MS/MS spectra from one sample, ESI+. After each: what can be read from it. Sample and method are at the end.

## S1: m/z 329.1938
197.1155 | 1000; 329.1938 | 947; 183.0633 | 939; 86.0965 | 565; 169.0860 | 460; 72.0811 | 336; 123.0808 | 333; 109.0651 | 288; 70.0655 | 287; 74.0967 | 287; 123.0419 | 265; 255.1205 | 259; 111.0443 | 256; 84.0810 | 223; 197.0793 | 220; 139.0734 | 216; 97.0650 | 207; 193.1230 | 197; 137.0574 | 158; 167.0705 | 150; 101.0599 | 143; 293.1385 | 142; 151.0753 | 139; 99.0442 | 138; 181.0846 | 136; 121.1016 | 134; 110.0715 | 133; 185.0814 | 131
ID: Low-mass fragments fit 109.0651 C7H9O+, 86.0965 C5H12N+, 74.0967 C4H12N+, 72.0811 C4H10N+, 70.0655 C4H8N+. Commonly read as 86.0965 (leucine or isoleucine immonium), 70.0655 (proline immonium), though other structures fit. It comes off at 2.5 min.

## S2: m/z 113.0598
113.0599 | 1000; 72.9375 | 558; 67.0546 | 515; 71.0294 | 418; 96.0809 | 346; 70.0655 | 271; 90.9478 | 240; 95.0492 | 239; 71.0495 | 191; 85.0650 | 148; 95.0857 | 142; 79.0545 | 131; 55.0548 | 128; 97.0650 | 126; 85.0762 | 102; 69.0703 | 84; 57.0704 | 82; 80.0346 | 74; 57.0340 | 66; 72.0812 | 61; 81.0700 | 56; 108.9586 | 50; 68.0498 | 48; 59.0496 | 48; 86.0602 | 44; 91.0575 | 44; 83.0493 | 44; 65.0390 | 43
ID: Losses from the precursor: H2O to 95.0492, CO to 85.0650, C2H2O to 71.0495, CH2O2 to 67.0546. Low-mass fragments fit 95.0492 C6H7O+, 85.0650 C5H9O+, 79.0545 C6H7+, 71.0495 C4H7O+, 67.0546 C5H7+. It comes off at 2.8 min.

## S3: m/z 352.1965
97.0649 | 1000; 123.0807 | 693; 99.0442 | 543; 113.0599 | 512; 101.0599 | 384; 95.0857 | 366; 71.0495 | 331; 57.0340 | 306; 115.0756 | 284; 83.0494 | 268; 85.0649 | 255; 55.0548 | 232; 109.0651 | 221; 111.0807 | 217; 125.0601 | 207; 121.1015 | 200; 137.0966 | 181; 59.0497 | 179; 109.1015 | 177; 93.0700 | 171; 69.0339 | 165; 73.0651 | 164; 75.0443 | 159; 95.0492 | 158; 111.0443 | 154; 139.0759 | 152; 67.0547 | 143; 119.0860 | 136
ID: Peaks explained: 113.0599 C6H9O2+, 101.0599 C5H9O2+, 99.0442 C5H7O2+, 97.0649 C6H9O+, 95.0857 C7H11+, 71.0495 C4H7O+. C15H30NO8+; most likely C15H26O8 as [M+NH4]+. No structure assigned. (p = 0.87). It comes off at 3.3 min.

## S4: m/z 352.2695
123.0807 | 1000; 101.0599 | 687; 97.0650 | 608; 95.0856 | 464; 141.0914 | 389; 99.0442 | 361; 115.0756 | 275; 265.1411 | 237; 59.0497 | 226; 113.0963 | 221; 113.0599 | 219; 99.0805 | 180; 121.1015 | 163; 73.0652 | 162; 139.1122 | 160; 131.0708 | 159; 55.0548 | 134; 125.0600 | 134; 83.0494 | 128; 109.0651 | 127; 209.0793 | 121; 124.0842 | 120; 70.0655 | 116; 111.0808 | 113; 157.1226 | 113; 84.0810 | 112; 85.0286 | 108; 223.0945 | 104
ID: Ranked ion formulas (unconfirmed): C17H38NO6+ (95% of fragment height). Low-mass fragments fit 141.0914 C8H13O2+, 101.0599 C5H9O2+, 99.0442 C5H7O2+, 97.0650 C6H9O+, 95.0856 C7H11+. It comes off at 2.5 min.

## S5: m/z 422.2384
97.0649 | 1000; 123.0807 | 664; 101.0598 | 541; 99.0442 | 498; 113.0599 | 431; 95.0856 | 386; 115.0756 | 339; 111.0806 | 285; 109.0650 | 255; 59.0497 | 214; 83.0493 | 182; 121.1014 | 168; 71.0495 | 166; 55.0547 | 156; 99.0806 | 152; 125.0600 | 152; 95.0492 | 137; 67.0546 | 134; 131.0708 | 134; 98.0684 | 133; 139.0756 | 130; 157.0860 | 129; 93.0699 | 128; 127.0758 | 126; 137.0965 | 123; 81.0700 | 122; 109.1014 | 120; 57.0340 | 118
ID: Peaks explained: 101.0598 C5H9O2+, 97.0649 C6H9O+. C19H36NO9+; most likely C19H32O9 as [M+NH4]+. No structure assigned. (p = 0.82). It comes off at 3.3 min.

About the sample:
Organism or sample type: Mus musculus
MS platform: Q Exactive
Sample: treatment: mono-colonized with Bacteroides massiliensis; material: feces
Project: Mono-Colonized GF Reporter Mice
Keywords: Germ-free, Mouse
